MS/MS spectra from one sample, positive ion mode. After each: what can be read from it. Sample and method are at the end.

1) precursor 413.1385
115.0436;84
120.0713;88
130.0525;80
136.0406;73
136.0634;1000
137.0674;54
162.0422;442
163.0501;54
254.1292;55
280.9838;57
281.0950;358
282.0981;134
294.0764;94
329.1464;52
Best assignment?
[M+H]+ of C15H20N6O8; best candidate, uncertain: N6-Threonylcarbamoyladenosine, CC(O)C(NC(=O)Nc1ncnc2c1ncn2C1OC(CO)C(O)C1O)C(=O)O. Class: Purine nucleosides. (p = 0.68). Elutes at 171 s.
Chance of each structure for C15H20N6O8 [M+H]+: N6-Threonylcarbamoyladenosine, CC(O)C(NC(=O)Nc1ncnc2c1ncn2C1OC(CO)C(O)C1O)C(=O)O (0.68) | other (0.32)
Assigned peaks: 329.1464 C13H21N4O6+ (loss of C2N2O2) | 163.0501 C8H7N2O2+ | 162.0422 C6H4N5O+ | 136.0634 C7H8N2O+• | 136.0406 C7H6NO2+

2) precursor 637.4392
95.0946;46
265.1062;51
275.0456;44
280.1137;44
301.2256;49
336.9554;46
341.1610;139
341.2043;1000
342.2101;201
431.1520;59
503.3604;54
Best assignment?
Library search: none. Candidate ion formulas, none certain: C35H61N2O8+ 0.10. Elutes at 408 s.

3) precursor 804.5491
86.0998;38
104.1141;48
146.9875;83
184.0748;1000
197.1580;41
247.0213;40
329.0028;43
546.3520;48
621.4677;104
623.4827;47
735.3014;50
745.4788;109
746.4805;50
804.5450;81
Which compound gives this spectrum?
Probably PC 38:7, C46H78NO8P, as [M+H]+. (p = 0.90). Elutes at 436 s.
Assigned peaks: 745.4788 C43H70O8P+ (loss of C3H9N) | 546.3520 C28H53NO7P+

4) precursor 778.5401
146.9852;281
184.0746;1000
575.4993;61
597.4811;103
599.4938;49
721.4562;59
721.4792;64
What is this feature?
Tentatively the lipid PC 36:6 (C44H76NO8P, [M+H]+). This scan alone may not settle the call. (p = 0.52). Elutes at 463 s.
Assigned peaks: 721.4792 C41H70O8P+ (loss of C3H7N) | 146.9852 C4H4O4P+

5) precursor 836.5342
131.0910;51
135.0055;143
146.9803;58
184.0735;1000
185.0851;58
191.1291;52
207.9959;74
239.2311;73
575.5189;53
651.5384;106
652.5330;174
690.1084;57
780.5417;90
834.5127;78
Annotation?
Tentatively the lipid PS 40:6 (C46H78NO10P, [M+H]+). (p = 0.52). Elutes at 485 s.
Assigned peaks: 191.1291 C9H19O4+

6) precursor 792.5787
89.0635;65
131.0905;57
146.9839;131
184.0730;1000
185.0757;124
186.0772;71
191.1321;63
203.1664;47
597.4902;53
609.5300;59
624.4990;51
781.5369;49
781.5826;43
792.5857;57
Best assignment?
C46H83NO7P+; most likely C46H84NO8P as [M+H-H2O]+. No structure assigned. Class: Glycerophospholipids. (p = 0.83). Elutes at 513 s.
Assigned peaks: 792.5857 precursor | 146.9839 C4H4O4P+

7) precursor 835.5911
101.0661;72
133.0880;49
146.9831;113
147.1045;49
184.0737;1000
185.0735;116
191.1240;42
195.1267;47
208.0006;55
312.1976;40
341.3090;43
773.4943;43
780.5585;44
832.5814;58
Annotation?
Best ion formula, uncertain: C47H84N2O8P+. Class: Glycerophospholipids. (p = 0.80). Elutes at 547 s.
Assigned peaks: 780.5585 C44H79NO8P+ (loss of C3H5N) | 208.0006 C5H7NO6P+

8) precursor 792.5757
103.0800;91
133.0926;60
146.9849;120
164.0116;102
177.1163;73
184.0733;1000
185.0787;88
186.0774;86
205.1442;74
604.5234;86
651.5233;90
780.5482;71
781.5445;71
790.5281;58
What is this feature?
Tentatively the lipid PS 36:0 (C42H82NO10P, [M+H]+). This scan alone may not settle the call. (p = 0.61). Elutes at 566 s.
Assigned peaks: 651.5233 C39H71O7+ | 205.1442 C10H21O4+ | 164.0116 C4H7NO4P+ | 146.9849 C4H4O4P+

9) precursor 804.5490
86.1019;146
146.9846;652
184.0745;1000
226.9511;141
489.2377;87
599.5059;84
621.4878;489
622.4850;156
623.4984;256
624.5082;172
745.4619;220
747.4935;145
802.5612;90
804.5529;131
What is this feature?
C46H79NO8P+; most likely C46H78NO8P as [M+H]+. No structure assigned. Class: Glycerophospholipids. (p = 0.76). Elutes at 623 s.
Assigned peaks: 804.5529 precursor | 747.4935 C43H72O8P+ (loss of C3H7N) | 599.5059 C39H67O4+ | 489.2377 C27H38O6P+ | 146.9846 C4H4O4P+

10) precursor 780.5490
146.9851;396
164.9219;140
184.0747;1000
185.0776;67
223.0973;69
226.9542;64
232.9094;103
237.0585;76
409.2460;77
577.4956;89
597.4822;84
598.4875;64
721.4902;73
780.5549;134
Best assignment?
C44H79NO8P+; most likely C44H78NO8P as [M+H]+. No structure assigned. Class: Glycerophospholipids. (p = 0.88). Elutes at 682 s.
Assigned peaks: 780.5549 precursor | 223.0973 C12H15O4+ | 146.9851 C4H4O4P+

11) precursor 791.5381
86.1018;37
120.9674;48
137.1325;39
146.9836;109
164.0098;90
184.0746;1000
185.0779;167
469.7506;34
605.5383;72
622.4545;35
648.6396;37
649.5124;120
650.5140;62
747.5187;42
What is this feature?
Best ion formula, uncertain: C45H77NO8P+. The selected precursor is its M+1 isotope peak. (p = 0.67). Elutes at 792 s.

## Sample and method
Organism or sample type: Mus musculus
Mass spectrometer: maXis 4G
Preparation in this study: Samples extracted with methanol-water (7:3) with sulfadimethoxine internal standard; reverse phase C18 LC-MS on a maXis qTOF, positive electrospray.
Extract: methanol-water (7:3)
Treatment: glycocholic acid gavage
Material: esophagus
Dataset: Bile acids gavage experiment
Tags: bile acids, mice
